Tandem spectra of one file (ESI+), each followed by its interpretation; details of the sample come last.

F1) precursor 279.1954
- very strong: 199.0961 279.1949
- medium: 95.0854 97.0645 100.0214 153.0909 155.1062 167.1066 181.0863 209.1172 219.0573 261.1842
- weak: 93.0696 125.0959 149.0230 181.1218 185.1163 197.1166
The ion is C17H27O3+. RT 309 s.

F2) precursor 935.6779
- very strong: 86.0964 [C5H12N+] 203.1389 [C9H19N2O3+] 440.3479 [C24H46N3O4+]
- strong: 154.1591 [C10H20N+] 238.2162 [C15H28NO+] 266.2104 [C16H28NO2+] 284.2218 [C16H30NO3+] 397.3059 468.3417 [C25H46N3O5+]
- medium: 112.1121 [C7H14N+] 153.1266 [C10H17O+] 158.1169 [C8H16NO2+] 225.1963 [C13H25N2O+] 253.1906 [C14H25N2O2+] 256.2275 [C15H30NO2+] 271.2008 [C14H27N2O3+] 327.2638 [C18H35N2O3+] 355.2596
- weak: 103.8482 170.1539 423.3119 672.1703 892.7401
C50H91N6O10+; most likely C25H45N3O5 as [2M+H]+. No structure assigned. Another ion of the same compound would help confirm this. (p = 0.70). RT 306 s.

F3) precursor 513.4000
- very strong: 86.0964 [C5H12N+] 440.3477 [C24H46N3O4+ loss of C3H7NO]
- strong: 158.1174 [C8H16NO2+] 203.1389 [C9H19N2O3+] 238.2162 [C15H28NO+] 266.2110 [C16H28NO2+] 327.2636 [C18H35N2O3+]
- medium: 112.1119 [C7H14N+] 153.1272 [C10H17O+] 154.1588 [C10H20N+] 225.1959 [C13H25N2O+] 253.1907 [C14H25N2O2+] 256.2267 [C15H30NO2+] 271.2009 [C14H27N2O3+] 284.2213 [C16H30NO3+] 355.2588 [C19H35N2O4+] 397.3055 [C22H41N2O4+] 468.3424 [C25H46N3O5+ loss of C2H7N]
- weak: 135.1164 170.1532 [C10H20NO+] 185.1281 263.1995
[M+NH4]+ of C27H49N3O5; a weak lead is Xefoampeptide B, CCCCCCCC1CC(=O)NC(CC(C)C)C(=O)NC(CC(C)C)C(=O)NC(C(C)C)C(=O)O1 or something close to it. (p = 0.69). RT 306 s.

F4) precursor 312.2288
- very strong: 98.9840 [H4O4P+]
- medium: 155.0466 [C4H12O4P+] 211.1089 [C8H20O4P+] 267.1712 [C12H28O4P+ loss of C2H7N]
- weak: 252.2040
C14H35NO4P+; most likely C14H31O4P as [M+NH4]+. No structure assigned. Likely class: Organic phosphoric acids and derivatives. (p = 0.72). RT 309 s.
Structure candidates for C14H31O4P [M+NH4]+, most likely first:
11% dibutyl hexyl phosphate, CCCCCCOP(=O)(OCCCC)OCCCC
4% butyl ethyl octyl phosphate, CCCCCCCCOP(=O)(OCC)OCCCC
85% something else

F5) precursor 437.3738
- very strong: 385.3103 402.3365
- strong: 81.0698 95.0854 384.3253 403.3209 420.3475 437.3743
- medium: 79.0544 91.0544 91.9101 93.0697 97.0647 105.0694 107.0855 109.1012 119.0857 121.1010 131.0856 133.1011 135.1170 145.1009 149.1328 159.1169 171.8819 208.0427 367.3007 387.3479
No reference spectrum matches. Candidate ion formulas, none certain: C26H49N2O3+, score 0.89. If right, neutral C26H48N2O3, [M+H]+. Assuming C26H49N2O3+: fragment formulas: 420.3475 C26H46NO3+, 402.3365 C26H44NO2+, 384.3253 C26H42NO+, 159.1169 C12H15+, 149.1328 C11H17+, 145.1009 C11H13+, 135.1170 C10H15+, 133.1011 C10H13+, 131.0856 C10H11+, 121.1010 C9H13+, 119.0857 C9H11+, 109.1012 C8H13+, 107.0855 C8H11+, 105.0694 C8H9+, 97.0647 C6H9O+, 95.0854 C7H11+, 93.0697 C7H9+, 91.0544 C7H7+, 81.0698 C6H9+, 79.0544 C6H7+. Neutral losses: NH3 to 420.3475, H2O + NH3 to 402.3365. RT 311 s.

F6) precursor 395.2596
- very strong: 157.0647 [C11H9O+]
- strong: 143.0855 [C11H11+]
- medium: 81.0696 [C6H9+] 82.9719 97.0646 [C6H9O+] 128.0617 [C10H8+•] 129.0695 [C10H9+] 183.0792 191.1422 [C13H19O+] 226.1473 261.2202 [C18H29O+] 335.2352 [C24H31O+ loss of C2H4O2]
Best ion formula, uncertain: C26H35O3+. A better scan would help confirm this. (p = 0.82). RT 324 s.

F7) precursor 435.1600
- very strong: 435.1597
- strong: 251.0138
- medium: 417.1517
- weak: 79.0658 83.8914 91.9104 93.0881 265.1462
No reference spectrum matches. Formula: undetermined. RT 319 s.

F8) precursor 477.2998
- very strong: 181.1010 [C14H13+] 249.1847 [C16H25O2+]
- strong: 179.0854 [C14H11+] 205.1012 [C16H13+] 223.1116 [C16H15O+] 261.1843 [C17H25O2+]
- medium: 137.0595 [C8H9O2+] 141.0697 [C11H9+] 143.0858 [C11H11+] 149.0594 [C9H9O2+] 155.0853 [C12H11+] 157.1012 [C12H13+] 165.0907 [C10H13O2+] 167.0853 [C13H11+] 169.1013 [C13H13+] 177.0910 [C11H13O2+] 191.1067 [C12H15O2+] 195.0804 [C14H11O+] 195.1167 [C15H15+] 197.0957 [C14H13O+] 215.1071 [C14H15O2+] 221.1540 [C14H21O2+] 241.1223 [C16H17O2+] 263.2002 [C17H27O2+] 275.2001 [C18H27O2+] 459.1947
- weak: 129.0696 [C10H9+] 237.1850 [C15H25O2+]
Best ion formula, uncertain: C31H41O4+. A better scan would help confirm this. (p = 0.75). RT 318 s.

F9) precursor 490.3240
- very strong: 490.3244 [C25H45N3NaO5+ (precursor)]
- medium: 306.2029 373.2821 [C21H38N2NaO2+] 419.2872 [C22H40N2NaO4+ loss of C3H5NO]
- weak: 86.0964 154.0838 [C6H13NNaO2+] 225.1210 287.2081 [C16H28N2NaO+] 288.1935 [C16H27NNaO2+] 401.2783
C25H45N3NaO5+; most likely C25H45N3O5 as [M+Na]+. No structure assigned. (p = 0.78). RT 306 s.

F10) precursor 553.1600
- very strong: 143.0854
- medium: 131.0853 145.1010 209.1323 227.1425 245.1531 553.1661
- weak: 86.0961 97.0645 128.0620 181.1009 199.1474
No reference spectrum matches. Candidate ion formulas, none certain: C18H33O19+, score 0.76; C31H25N2O8+, score 0.17. If right, neutral C18H32O19, [M+H]+. Assuming C18H33O19+: fragments: 227.1425 C16H19O+, 209.1323 C16H17+, 181.1009 C14H13+, 145.1010 C11H13+, 143.0854 C11H11+, 131.0853 C10H11+. RT 305 s.

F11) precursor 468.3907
- very strong: 89.0596
- strong: 133.0858
- medium: 85.1012 [C6H13+] 86.0963 177.1121 283.1753 [C12H27O7+] 451.3602 [C24H51O7+ loss of NH3]
- weak: 117.0915 127.0168 154.1588
C24H54NO7+; most likely C24H50O7 as [M+NH4]+. No structure assigned. Likely class: Organooxygen compounds. (p = 0.82). RT 328 s.
Structure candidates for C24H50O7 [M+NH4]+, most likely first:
38% Hexaethylene glycol monododecyl ether, CCCCCCCCCCCCOCCOCCOCCOCCOCCOCCO
5% CCCCCCCCCCC(C)OCCOCCOCCOCCOCCOCCO (in silico)
57% something else

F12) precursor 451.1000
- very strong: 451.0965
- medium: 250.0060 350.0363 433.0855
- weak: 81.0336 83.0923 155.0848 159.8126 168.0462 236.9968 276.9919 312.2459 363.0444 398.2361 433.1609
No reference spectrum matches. Candidate ion formulas, none certain: C20H18ClF2N4O4+, score 0.10. Fragments with one fitting formula: 155.0848 C12H11+, 81.0336 C5H5O+. RT 322 s.

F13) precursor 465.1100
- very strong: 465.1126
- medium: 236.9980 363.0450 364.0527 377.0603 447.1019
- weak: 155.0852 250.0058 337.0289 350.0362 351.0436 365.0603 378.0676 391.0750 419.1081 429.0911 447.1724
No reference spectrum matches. Candidate ion formulas, none certain: C18H22N2NaO11+, score 0.37; C15H26KN2O12+, score 0.09. Fragments with one fitting formula: 155.0852 C12H11+. RT 317 s.

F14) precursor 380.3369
- very strong: 89.0597
- strong: 133.0859 195.1221 [C8H19O5+] 363.3101 [C20H43O5+ loss of NH3]
- medium: 85.1013 [C6H13+] 177.1124
- weak: 83.0853 107.0700 137.8979 151.0964 [C6H15O4+] 234.0028 270.0961
Likely 3,6,9,12-Tetraoxatetracosan-1-ol, CCCCCCCCCCCCOCCOCCOCCOCCO or a close isomer (C20H42O5, [M+NH4]+). Likely class: Organooxygen compounds. (p = 0.83). RT 329 s.
Structure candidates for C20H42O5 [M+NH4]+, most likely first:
83% 3,6,9,12-Tetraoxatetracosan-1-ol, CCCCCCCCCCCCOCCOCCOCCOCCO
6% 2-[2-[2-[2-(3-methylundecoxy)ethoxy]ethoxy]ethoxy]ethanol, CCCCCCCCC(C)CCOCCOCCOCCOCCO
11% something else

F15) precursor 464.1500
- very strong: 178.0319 [C9H8NOS+]
- strong: 206.0267 [C10H8NO2S+]
- medium: 120.0444 [C7H6NO+] 179.0843 224.0374 [C10H10NO3S+] 446.1407 [C24H25NNaO4S+ loss of H2O]
- weak: 121.0281 141.0696 150.0374 195.1163 205.1013 428.1294
Best ion formula, uncertain: C24H27NNaO5S+. Another ion of the same compound would help confirm this. (p = 0.55). RT 307 s.

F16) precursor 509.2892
- very strong: 155.0856 [C12H11+] 183.0803 [C13H11O+] 199.1117 [C14H15O+] 265.1791 [C16H25O3+] 293.1739 [C17H25O4+]
- strong: 129.0696 [C10H9+] 169.1011 [C13H13+] 181.1013 [C14H13+] 197.0962 [C14H13O+] 247.1698 [C16H23O2+] 249.1846 [C16H25O2+] 289.1790 [C18H25O3+]
- medium: 111.0437 [C6H7O2+] 135.0803 [C9H11O+] 141.0701 [C11H9+] 149.0599 [C9H9O2+] 153.0908 [C9H13O2+] 163.0747 [C10H11O2+] 165.0693 [C13H9+] 167.0857 [C13H11+] 179.0858 [C14H11+] 201.0904 [C13H13O2+] 207.1742 [C14H23O+] 215.1066 [C14H15O2+] 225.0906 [C15H13O2+] 237.1845 [C15H25O2+] 275.1646 [C17H23O3+] 473.2684 [C31H37O4+ loss of 2 H2O]
Best ion formula, uncertain: C31H41O6+. (p = 0.59). RT 318 s.

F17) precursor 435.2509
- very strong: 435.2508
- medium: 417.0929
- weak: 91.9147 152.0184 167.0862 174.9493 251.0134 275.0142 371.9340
Best ion formula, uncertain: C23H40KO5+. Another ion of the same compound would help confirm this. RT 323 s.

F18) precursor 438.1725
- very strong: 402.1518 [C25H24NO2S+ loss of 2 H2O] 420.1622 [C25H26NO3S+ loss of H2O]
- strong: 191.0396 [C10H9NOS+•]
- medium: 141.0696 [C11H9+] 183.1166 [C14H15+] 190.0318 [C10H8NOS+] 318.0943 [C20H16NOS+] 374.1570 [C24H24NOS+ loss of CH2O2 + H2O]
- weak: 120.0442 129.0697 137.0054 [C7H5OS+] 155.0853 178.0319 192.0474 199.0574 384.1416
The ion is C25H28NO4S+. A better scan would help confirm this. (p = 0.90). RT 303 s.

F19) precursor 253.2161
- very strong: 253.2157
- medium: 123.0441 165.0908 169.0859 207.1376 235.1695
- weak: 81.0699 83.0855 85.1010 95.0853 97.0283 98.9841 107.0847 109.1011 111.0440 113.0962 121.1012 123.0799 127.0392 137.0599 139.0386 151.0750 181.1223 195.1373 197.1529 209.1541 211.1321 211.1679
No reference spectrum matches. Formula: undetermined. Neutral losses: C4H8 to 197.1529. Fragments with one fitting formula: 85.1010 C6H13+, 83.0855 C6H11+. RT 308 s.

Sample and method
Species: Pseudomonas
MS platform: Q Exactive
Fraction: 15
Study: Fractions Pseudomonas
